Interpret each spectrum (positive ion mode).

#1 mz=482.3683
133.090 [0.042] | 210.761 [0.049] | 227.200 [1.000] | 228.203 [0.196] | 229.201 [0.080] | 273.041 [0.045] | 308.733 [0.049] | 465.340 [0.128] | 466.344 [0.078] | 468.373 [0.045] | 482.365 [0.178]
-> [M+NH4]+ of C24H48O8; probably CCCCCCCCCCCC(=O)OCCOCCOCCOCCOCCOCCO or a near isomer. Class: Fatty Acyls. Confidence 0.73. RT 392 s.
Ranked candidates for C24H48O8 [M+NH4]+: CCCCCCCCCCCC(=O)OCCOCCOCCOCCOCCOCCO, p=0.73; other, p=0.27
Peak formulas, by exact mass: 227.200 = C14H27O2+; 465.340 = C24H49O8+ (loss of NH3); 482.365 = C24H52NO8+ precursor

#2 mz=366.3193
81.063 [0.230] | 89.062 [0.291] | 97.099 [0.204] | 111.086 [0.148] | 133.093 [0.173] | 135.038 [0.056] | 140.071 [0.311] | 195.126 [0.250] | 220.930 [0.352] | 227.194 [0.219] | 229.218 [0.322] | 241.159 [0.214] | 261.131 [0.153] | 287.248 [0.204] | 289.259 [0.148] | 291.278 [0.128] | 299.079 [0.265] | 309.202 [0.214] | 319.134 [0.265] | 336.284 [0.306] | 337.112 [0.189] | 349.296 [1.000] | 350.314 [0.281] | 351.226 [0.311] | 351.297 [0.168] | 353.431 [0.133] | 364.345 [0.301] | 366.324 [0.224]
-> Composition C19H44NO5+; not identified further. A better scan would help confirm this. Much of the strong signal is not assigned to this ion. RT 392 s.

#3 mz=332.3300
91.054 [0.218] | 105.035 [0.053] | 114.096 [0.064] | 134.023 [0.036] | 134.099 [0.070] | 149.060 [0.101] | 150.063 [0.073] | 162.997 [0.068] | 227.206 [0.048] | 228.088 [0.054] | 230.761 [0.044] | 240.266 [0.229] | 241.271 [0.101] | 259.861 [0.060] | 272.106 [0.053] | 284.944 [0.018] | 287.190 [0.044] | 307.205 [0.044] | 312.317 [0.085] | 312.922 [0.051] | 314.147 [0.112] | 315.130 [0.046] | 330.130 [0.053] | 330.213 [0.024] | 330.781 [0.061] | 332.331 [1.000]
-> [M]+ of C23H42N; a weak lead is Benzyl-dimethyl-tetradecylammonium, CCCCCCCCCCCCCC[N+](C)(C)Cc1ccccc1 or something close to it. RT 393 s.

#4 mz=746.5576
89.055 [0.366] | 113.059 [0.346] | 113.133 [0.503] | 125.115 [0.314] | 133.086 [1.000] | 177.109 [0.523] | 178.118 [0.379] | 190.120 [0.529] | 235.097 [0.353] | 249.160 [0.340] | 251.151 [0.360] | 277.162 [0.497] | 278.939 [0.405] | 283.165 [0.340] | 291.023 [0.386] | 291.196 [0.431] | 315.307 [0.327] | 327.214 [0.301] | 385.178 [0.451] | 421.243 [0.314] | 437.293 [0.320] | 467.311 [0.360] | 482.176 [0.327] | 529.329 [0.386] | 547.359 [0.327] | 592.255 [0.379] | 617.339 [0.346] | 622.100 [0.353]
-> Best ion formula, uncertain: C37H80NO13+. A better scan would help confirm this. RT 407 s.

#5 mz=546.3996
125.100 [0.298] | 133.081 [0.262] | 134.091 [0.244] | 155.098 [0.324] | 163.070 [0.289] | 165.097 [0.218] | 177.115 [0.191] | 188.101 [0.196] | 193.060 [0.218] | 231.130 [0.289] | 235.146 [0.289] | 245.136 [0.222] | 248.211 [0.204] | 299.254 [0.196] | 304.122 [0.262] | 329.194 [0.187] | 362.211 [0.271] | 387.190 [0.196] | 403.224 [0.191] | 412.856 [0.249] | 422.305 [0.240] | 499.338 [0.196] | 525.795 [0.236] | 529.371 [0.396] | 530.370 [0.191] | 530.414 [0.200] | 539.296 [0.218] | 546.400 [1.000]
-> Best ion formula, uncertain: C29H56NO8+. A better scan would help confirm this. Much of the strong signal is not assigned to this ion. RT 400 s.

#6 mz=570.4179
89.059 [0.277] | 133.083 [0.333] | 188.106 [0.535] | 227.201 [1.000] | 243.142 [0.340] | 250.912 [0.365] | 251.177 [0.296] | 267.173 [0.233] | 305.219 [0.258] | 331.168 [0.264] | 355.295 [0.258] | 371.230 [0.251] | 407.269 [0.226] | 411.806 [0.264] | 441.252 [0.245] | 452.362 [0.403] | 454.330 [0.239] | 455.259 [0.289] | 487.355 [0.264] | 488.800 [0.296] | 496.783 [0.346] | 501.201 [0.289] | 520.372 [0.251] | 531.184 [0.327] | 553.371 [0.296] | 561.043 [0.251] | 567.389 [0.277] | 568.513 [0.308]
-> Best ion formula, uncertain: C28H60NO10+. A better scan would help confirm this. Much of the strong signal is not assigned to this ion. RT 394 s.

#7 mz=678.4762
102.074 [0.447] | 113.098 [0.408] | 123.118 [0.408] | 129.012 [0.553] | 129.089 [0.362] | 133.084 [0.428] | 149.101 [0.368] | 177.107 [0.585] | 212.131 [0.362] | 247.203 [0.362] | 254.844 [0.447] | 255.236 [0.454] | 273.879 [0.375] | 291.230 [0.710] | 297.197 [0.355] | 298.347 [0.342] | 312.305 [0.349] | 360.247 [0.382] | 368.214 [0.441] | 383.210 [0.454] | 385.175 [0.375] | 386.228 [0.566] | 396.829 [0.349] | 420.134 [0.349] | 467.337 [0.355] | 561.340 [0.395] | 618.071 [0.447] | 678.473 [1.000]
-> Best ion formula, uncertain: C35H68NO11+. A better scan would help confirm this. Much of the strong signal is not assigned to this ion. RT 398 s.

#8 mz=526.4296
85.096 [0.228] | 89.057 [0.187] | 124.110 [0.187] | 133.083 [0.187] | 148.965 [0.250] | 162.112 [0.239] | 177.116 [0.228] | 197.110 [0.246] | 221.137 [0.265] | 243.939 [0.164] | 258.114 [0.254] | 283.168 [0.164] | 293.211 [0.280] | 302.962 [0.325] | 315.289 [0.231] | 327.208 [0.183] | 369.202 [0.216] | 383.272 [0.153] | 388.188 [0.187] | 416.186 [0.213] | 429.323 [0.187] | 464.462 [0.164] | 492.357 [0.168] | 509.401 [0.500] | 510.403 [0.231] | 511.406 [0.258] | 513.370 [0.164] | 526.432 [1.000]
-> Best ion formula, uncertain: C27H60NO8+. A better scan would help confirm this. Much of the strong signal is not assigned to this ion. RT 410 s.

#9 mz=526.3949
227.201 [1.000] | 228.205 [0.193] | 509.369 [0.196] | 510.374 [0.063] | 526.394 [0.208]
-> [M+NH4]+ of C26H52O9; probably CCCCCCCCCCCC(=O)OCCOCCOCCOCCOCCOCCOCCO or a near isomer. Class: Fatty Acyls. Confidence 0.70. RT 392 s.
Ranked candidates for C26H52O9 [M+NH4]+: CCCCCCCCCCCC(=O)OCCOCCOCCOCCOCCOCCOCCO, p=0.70; other, p=0.30
Peak formulas, by exact mass: 227.201 = C14H27O2+; 509.369 = C26H53O9+ (loss of NH3); 526.394 = C26H56NO9+ precursor

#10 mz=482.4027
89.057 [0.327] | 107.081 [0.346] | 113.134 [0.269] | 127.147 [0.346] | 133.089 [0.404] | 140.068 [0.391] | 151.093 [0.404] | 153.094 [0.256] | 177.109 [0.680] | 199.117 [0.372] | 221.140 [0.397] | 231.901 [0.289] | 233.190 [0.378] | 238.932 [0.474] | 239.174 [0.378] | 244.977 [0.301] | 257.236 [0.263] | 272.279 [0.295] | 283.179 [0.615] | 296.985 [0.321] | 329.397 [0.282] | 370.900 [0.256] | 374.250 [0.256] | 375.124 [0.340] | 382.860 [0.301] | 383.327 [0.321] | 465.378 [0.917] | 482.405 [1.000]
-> Best ion formula, uncertain: C25H56NO7+. A better scan would help confirm this. Much of the strong signal is not assigned to this ion. RT 409 s.

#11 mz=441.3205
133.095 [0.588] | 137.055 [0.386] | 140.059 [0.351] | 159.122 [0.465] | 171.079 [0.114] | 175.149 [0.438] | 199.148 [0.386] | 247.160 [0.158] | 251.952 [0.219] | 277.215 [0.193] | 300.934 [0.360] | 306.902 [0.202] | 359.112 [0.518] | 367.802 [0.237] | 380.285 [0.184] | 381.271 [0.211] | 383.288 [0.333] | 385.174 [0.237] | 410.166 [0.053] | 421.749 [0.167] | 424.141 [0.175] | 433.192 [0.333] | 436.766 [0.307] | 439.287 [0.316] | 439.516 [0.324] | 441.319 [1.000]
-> Best ion formula, uncertain: C25H45O6+. Another ion of the same compound would help confirm this. Much of the strong signal is not assigned to this ion. RT 398 s.

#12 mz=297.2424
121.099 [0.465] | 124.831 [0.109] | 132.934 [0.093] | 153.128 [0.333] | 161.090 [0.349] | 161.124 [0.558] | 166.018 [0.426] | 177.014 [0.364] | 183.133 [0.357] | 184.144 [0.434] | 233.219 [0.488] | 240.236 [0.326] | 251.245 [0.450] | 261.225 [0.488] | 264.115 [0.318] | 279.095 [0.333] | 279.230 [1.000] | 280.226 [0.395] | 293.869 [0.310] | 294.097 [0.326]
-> A weak lead: FA 18:2;O, C18H32O3, [M+H]+. Much of the strong signal is not assigned to this ion. RT 398 s.

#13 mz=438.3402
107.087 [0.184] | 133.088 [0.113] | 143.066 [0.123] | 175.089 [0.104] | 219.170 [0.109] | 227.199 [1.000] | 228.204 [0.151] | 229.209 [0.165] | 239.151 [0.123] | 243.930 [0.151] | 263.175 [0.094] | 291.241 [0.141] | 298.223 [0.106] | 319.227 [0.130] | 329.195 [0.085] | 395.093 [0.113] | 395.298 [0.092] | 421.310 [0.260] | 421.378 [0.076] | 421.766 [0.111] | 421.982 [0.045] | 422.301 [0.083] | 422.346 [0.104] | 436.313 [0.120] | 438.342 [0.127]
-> Composition C22H48NO7+; not identified further. A better scan would help confirm this. RT 394 s.

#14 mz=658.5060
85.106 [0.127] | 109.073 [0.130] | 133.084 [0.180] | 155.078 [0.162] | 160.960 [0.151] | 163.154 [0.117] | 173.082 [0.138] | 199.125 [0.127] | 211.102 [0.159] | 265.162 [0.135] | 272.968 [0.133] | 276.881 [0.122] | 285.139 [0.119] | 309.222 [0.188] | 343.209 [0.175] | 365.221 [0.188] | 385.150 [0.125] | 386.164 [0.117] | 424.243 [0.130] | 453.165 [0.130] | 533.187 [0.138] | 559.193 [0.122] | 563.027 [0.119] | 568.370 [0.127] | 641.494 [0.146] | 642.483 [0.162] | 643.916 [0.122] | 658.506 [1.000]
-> Best ion formula, uncertain: C33H72NO11+. A better scan would help confirm this. Much of the strong signal is not assigned to this ion. RT 406 s.

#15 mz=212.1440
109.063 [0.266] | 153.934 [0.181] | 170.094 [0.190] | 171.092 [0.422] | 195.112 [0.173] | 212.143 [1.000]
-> Best ion formula, uncertain: C15H18N+. A better scan would help confirm this. RT 394 s.

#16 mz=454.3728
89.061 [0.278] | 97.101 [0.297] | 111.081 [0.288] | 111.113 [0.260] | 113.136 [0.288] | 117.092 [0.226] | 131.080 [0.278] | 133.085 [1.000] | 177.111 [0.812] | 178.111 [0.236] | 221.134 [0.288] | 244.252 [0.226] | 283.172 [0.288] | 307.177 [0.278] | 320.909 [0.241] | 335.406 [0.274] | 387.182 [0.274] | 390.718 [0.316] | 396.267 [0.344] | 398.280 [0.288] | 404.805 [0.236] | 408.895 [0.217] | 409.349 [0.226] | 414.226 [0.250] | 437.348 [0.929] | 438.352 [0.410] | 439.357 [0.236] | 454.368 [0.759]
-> Mass differences fit NH3 to 437.348, CH3NO to 409.349. By mass alone: 117.092 C6H13O2+, 111.081 C7H11O+, 97.101 C7H13+, 89.061 C4H9O2+. Possible markers: 89.061 (polyethylene glycol unit). Formula: undetermined. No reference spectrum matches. RT 391 s.

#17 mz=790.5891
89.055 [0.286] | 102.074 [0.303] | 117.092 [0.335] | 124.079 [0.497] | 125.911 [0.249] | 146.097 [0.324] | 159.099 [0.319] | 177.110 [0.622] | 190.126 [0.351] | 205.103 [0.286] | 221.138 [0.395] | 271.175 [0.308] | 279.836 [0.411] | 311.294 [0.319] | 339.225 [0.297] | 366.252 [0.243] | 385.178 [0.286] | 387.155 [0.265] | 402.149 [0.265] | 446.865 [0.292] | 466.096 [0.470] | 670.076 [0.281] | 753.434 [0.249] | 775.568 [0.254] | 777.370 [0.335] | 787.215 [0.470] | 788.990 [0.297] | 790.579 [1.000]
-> Best ion formula, uncertain: C39H84NO14+. The call may need more than this one scan. Much of the strong signal is not assigned to this ion. RT 404 s.

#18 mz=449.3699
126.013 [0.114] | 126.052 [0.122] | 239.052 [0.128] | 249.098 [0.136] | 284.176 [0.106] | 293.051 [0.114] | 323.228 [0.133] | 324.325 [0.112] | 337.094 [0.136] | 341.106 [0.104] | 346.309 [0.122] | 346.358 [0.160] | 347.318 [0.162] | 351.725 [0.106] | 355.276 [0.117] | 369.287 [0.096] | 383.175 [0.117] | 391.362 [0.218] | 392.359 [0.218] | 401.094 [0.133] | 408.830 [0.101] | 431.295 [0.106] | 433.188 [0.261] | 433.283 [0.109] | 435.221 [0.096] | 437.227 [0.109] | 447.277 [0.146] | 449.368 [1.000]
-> Best ion formula, uncertain: C25H50N2NaO3+. A better scan would help confirm this. RT 398 s.

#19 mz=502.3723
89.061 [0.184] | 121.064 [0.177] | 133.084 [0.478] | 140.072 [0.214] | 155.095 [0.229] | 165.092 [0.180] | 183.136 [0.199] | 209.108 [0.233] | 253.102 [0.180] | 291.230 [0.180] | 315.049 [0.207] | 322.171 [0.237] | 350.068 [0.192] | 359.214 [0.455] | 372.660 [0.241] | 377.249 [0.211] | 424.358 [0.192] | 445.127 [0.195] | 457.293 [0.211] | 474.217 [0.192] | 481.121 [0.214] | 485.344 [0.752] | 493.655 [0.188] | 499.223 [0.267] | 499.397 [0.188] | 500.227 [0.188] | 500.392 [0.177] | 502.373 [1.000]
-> Best ion formula, uncertain: C27H52NO7+. A better scan would help confirm this. Much of the strong signal is not assigned to this ion. RT 401 s.

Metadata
Organism: Homo sapiens
Mass spectrometer: maXis
Sample metadata: material: skin swab, Arm; clinical group: healthy; method: C18 positive ESI, maXis Q-TOF; treatment: personal products before study; time: week 0.5
Data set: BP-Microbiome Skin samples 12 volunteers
